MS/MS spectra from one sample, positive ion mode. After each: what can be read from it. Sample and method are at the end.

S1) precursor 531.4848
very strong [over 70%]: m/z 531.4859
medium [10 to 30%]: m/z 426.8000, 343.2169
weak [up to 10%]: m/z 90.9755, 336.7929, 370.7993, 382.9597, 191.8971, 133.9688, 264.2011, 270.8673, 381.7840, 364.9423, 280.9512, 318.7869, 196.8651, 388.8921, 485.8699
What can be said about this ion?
Composition C32H64N2NaO2+; not identified further. This ion alone may not settle the call. RT = 426 s

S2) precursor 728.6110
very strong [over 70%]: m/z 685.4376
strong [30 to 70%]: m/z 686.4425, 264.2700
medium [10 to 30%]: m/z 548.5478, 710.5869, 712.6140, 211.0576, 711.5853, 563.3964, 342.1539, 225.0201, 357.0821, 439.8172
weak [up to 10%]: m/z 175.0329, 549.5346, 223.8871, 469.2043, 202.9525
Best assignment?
Precursor loses NH3 to 711.5853, C6H12O6 to 548.5478. No confident formula. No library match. RT = 411 s

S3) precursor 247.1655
very strong [over 70%]: m/z 124.0864 [C6H10N3+]
medium [10 to 30%]: m/z 148.0851 [C8H10N3+], 247.1653 [C12H19N6+ (precursor)]
weak [up to 10%]: m/z 107.0605 [C6H7N2+], 80.9477, 235.8929, 90.9766, 189.1154, 221.9243, 206.9809
What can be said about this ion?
Best ion formula, uncertain: C12H19N6+. Confidence 0.74. RT = 439 s

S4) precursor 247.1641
very strong [over 70%]: m/z 124.0872 [C6H10N3+]
medium [10 to 30%]: m/z 125.0878
weak [up to 10%]: m/z 205.1147, 148.0839, 247.1671 [C12H19N6+ (precursor)], 165.1112, 107.9652, 163.0058
What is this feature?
Best ion formula, uncertain: C12H19N6+. A better scan would help confirm this. Confidence 0.72. RT = 424 s

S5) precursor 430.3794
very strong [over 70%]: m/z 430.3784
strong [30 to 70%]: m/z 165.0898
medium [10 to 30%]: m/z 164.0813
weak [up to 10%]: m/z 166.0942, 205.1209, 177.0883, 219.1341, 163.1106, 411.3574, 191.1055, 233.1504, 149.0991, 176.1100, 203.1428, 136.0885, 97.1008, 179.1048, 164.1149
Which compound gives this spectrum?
Formula candidates: C27H48N3O+ (76% of fragment height). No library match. RT = 420 s

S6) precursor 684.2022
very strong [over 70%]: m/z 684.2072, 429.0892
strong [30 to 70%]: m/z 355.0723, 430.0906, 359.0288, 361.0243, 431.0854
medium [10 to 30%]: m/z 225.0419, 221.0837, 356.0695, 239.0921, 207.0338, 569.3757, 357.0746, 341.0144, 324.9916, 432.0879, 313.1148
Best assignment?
Likely siloxane background ion. A better scan would help confirm this. Confidence 0.93. RT = 429 s

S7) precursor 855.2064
very strong [over 70%]: m/z 855.2065 [C42H40NaO18+ (precursor)]
strong [30 to 70%]: m/z 373.0933, 372.0969, 355.0705, 357.0730
medium [10 to 30%]: m/z 446.1087, 447.1142, 430.0926, 448.1158, 299.0577, 371.1052 [C27H15O2+], 429.0871, 356.0663, 223.0697
weak [up to 10%]: m/z 445.1344 [C19H25O12+], 299.0945 [C10H19O10+], 405.7460, 504.1093
What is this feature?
Best ion formula, uncertain: C42H40NaO18+. Confidence 0.53. RT = 409 s

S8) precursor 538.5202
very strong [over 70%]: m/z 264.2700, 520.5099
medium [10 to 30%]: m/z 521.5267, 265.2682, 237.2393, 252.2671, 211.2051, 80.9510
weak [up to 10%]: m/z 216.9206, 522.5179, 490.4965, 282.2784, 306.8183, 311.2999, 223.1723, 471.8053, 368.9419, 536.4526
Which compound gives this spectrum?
Composition C34H68NO3+; not identified further. RT = 433 s

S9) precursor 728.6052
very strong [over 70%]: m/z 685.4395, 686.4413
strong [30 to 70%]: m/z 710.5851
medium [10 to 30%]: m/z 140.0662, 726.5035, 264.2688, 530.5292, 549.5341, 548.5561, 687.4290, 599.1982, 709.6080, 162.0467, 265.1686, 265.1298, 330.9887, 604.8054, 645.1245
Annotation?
Best ion formula, uncertain: C42H82NO8+. A better scan would help confirm this. Much of the strong signal is not assigned to this ion. RT = 411 s

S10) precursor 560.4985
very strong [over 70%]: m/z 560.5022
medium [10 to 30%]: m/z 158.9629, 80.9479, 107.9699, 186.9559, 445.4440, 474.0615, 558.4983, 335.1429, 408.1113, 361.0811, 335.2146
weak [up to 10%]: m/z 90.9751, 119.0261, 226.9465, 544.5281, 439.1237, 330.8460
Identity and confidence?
Composition C34H67NNaO3+; not identified further. This ion alone may not settle the call. RT = 434 s

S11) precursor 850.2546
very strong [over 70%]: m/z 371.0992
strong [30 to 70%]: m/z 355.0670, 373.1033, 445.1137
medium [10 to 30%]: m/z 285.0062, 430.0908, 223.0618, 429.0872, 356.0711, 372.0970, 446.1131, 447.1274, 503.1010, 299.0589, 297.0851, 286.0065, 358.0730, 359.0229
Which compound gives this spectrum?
Likely siloxane background ion. A better scan would help confirm this. Confidence 0.93. RT = 408 s

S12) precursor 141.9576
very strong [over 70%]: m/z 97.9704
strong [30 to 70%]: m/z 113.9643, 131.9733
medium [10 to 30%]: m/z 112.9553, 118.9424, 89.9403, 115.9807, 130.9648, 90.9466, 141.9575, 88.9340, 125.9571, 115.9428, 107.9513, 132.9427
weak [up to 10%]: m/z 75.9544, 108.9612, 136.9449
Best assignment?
Likely inorganic or metal-containing ion. Confidence 0.80. RT = 457 s

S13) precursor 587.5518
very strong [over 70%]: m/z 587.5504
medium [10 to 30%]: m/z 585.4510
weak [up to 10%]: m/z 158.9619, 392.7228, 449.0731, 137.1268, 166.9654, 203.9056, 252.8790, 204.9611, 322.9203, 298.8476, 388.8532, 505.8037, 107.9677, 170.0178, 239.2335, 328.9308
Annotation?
Best ion formula, uncertain: C36H72N2NaO2+. This ion alone may not settle the call. RT = 446 s

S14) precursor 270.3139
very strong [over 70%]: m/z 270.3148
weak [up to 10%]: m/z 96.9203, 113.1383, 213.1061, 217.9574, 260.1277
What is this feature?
Best ion formula, uncertain: C18H40N+. A better scan would help confirm this. RT = 409 s

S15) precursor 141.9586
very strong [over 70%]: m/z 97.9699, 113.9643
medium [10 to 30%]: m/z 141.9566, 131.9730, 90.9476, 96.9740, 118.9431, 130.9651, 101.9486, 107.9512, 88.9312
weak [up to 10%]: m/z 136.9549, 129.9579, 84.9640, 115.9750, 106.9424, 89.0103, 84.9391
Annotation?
Likely inorganic or metal-containing ion. Confidence 0.80. RT = 457 s

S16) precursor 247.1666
very strong [over 70%]: m/z 124.0862 [C6H10N3+]
medium [10 to 30%]: m/z 125.0874
weak [up to 10%]: m/z 235.8911, 165.1158, 205.0897, 166.1162, 189.1151, 207.1373, 148.0859
Which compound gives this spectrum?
Best ion formula, uncertain: C12H19N6+. A better scan would help confirm this. Confidence 0.89. RT = 439 s

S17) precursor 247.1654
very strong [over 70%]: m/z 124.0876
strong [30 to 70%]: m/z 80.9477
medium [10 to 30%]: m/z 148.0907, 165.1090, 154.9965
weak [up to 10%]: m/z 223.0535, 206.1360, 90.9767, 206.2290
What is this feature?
Best ion formula, uncertain: C12H19N6+. A better scan would help confirm this. RT = 398 s

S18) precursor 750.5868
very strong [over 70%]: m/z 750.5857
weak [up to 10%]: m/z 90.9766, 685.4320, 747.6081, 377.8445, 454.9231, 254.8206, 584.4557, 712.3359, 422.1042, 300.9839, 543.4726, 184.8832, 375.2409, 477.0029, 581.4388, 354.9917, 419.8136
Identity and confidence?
Best ion formula, uncertain: C42H81NNaO8+. This ion alone may not settle the call. RT = 410 s

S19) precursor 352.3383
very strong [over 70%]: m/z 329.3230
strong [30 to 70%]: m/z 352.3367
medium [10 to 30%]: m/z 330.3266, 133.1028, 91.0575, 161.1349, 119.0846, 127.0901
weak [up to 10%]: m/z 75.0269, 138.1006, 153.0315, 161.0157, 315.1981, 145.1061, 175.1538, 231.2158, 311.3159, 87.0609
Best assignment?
By mass alone: 119.0846 C9H11+. No confident formula. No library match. RT = 406 s

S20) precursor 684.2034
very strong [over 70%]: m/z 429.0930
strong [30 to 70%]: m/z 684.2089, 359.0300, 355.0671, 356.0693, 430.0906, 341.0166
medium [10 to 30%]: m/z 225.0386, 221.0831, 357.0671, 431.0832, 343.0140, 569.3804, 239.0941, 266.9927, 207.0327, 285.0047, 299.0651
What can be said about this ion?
Likely siloxane background ion. A better scan would help confirm this. Confidence 0.93. RT = 430 s

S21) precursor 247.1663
very strong [over 70%]: m/z 124.0867 [C6H10N3+]
medium [10 to 30%]: m/z 125.0858, 247.1696
weak [up to 10%]: m/z 80.9501, 158.0417, 123.9999, 206.1388 [C10H16N5+], 106.0852, 165.1137 [C8H13N4+], 117.9585, 129.9398, 198.9818, 204.9851
What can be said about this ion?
Best ion formula, uncertain: C12H19N6+. A better scan would help confirm this. Confidence 0.90. RT = 430 s

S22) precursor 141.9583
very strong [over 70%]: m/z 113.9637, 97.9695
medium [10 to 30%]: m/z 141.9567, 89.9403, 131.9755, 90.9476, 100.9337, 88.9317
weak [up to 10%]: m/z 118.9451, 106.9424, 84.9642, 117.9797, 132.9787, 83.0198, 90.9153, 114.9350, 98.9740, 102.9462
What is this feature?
Likely inorganic or metal-containing ion. Confidence 0.80. RT = 455 s

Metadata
Organism or sample type: Homo sapiens
Mass spectrometer: maXis
Study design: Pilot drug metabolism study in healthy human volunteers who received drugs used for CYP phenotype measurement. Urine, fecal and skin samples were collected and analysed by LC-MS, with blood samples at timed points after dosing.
Dataset: DrugMetabolism
Keywords: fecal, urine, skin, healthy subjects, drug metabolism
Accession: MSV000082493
